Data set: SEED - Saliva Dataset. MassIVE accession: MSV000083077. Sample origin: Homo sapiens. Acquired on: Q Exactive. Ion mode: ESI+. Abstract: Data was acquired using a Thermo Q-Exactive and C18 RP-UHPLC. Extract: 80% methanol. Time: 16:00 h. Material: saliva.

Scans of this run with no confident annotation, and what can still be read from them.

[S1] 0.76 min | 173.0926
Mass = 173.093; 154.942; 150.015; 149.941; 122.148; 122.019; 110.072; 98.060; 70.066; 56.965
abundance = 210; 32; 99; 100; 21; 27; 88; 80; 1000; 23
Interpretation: Best ion formula, uncertain: C7H13N2O3+. This ion alone may not settle the call. Estimated probability 0.89.
Annotated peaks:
173.093 C7H13N2O3+ (precursor)
98.060 C5H8NO+ (loss of C2H5NO2)
70.066 C4H8N+

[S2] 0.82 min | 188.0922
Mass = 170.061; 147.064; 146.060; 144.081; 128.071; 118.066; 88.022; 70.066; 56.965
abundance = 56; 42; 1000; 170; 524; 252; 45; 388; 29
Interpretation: The ion is C8H14NO4+. This scan alone may not settle the call.

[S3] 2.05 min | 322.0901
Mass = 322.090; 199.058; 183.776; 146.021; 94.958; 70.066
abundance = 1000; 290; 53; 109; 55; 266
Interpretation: Ion C13H17NNaO7+, likely [M+Na]+ of C13H17NO7; structure open. This scan alone may not settle the call. Estimated probability 0.89.
Candidates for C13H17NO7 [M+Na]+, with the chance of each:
COC1C(O)C(O)C(O)C(O)C1OC(=O)c1cccnc1 (17%)
COC1OC(COC(=O)c2ccccn2)C(O)C(O)C1O (11%)
COC1OC(COC(=O)c2cccnc2)C(O)C(O)C1O (in silico) (10%)
not listed (62%)
Annotated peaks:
322.090 C13H17NNaO7+ (precursor)
199.058 C7H12NaO5+
146.021 C6H5NNaO2+
70.066 C4H8N+

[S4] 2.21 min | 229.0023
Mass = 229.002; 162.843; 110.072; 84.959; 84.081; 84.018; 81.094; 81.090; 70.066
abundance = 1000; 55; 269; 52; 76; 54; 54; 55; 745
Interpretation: Unknown.

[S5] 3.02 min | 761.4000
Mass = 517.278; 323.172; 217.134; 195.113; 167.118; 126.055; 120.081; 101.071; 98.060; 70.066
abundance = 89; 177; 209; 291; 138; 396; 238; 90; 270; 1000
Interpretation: Fragments with one fitting formula: 126.055 C6H8NO2+, 120.081 C8H10N+, 101.071 C4H9N2O+, 98.060 C5H8NO+, 70.066 C4H8N+. Often a marker: 120.081 (phenylalanine immonium), 70.066 (proline immonium); isomers are possible.

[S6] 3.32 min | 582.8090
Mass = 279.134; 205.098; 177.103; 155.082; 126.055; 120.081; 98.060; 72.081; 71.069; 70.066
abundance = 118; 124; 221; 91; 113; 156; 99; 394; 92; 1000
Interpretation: Fragments with one fitting formula: 155.082 C7H11N2O2+, 126.055 C6H8NO2+, 120.081 C8H10N+, 98.060 C5H8NO+, 72.081 C4H10N+, 70.066 C4H8N+. Often a marker: 120.081 (phenylalanine immonium), 70.066 (proline immonium); isomers are possible.

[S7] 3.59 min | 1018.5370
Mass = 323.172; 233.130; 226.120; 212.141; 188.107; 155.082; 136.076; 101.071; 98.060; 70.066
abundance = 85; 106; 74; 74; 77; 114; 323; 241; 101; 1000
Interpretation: Fragments with one fitting formula: 136.076 C8H10NO+, 101.071 C4H9N2O+, 98.060 C5H8NO+, 70.066 C4H8N+. Often a marker: 136.076 (tyrosine immonium), 70.066 (proline immonium); isomers are possible.

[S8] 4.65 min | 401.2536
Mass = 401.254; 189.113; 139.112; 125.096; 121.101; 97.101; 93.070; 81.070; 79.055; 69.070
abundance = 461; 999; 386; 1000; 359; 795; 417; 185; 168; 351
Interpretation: Ion C21H37O7+, likely [M+H]+ of C21H36O7; structure open. Estimated probability 0.73.
Candidates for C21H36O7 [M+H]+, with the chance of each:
Bonactin, CCC(O)CC1CCC(C(C)C(=O)OC(C)CC2CCC(C(C)C(=O)O)O2)O1 (10%)
not listed (90%)
Annotated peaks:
401.254 C21H37O7+ (precursor)
189.113 C9H17O4+
139.112 C9H15O+
125.096 C8H13O+
121.101 C9H13+
97.101 C7H13+
93.070 C7H9+
81.070 C6H9+
79.055 C6H7+
69.070 C5H9+
